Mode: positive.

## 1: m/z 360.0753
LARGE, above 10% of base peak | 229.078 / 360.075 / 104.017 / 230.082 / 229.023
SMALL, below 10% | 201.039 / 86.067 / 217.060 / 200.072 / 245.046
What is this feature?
Not annotated. Observed at 2.3 min.

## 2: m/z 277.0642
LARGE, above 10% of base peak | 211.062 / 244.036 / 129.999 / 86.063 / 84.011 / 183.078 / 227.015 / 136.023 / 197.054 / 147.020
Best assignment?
Likely calcium adduct ion: CaC9H19NO4S+. Observed at 2.3 min.

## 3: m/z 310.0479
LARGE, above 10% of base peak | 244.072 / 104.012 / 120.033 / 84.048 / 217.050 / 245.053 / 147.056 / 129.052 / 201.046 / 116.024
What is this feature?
Tentative formulas, best first: C12H12N3O5S+, score 0.10. Observed at 2.4 min.

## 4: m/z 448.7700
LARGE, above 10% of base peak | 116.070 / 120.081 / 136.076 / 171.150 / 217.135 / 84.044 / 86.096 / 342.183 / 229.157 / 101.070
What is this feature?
Small ions: 116.070 C5H10NO2+, 101.070 C4H9N2O+, 86.096 C5H12N+, 84.044 C4H6NO+. Observed at 2.7 min.

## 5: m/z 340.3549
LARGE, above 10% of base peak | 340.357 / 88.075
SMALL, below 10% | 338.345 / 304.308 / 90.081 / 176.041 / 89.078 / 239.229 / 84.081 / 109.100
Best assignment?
Tentative composition C22H46NO+. This scan alone may not settle the call. Observed at 8.0 min.
Assigned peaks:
  340.357 precursor
  109.100 C8H13+
  88.075 C4H10NO+
  84.081 C5H10N+

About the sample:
Organism or sample type: Enterococcus durans
Instrument: maXis 4G
Sample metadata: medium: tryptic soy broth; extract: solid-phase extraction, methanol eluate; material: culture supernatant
Title: AMG Bloom Attack
Keywords: bacteria, cultures, bloom
